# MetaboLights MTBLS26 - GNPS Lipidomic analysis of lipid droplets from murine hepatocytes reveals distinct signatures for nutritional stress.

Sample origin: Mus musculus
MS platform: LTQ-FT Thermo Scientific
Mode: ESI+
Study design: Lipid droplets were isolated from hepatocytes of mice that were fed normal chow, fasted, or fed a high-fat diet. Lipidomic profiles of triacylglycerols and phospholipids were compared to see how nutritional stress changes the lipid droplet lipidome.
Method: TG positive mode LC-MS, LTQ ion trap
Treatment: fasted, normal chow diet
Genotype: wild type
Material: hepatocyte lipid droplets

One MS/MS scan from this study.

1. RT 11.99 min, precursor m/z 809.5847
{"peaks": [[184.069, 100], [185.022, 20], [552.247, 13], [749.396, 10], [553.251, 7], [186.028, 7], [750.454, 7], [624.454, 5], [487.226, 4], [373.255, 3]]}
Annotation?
Tentative composition C45H82N2O8P+.
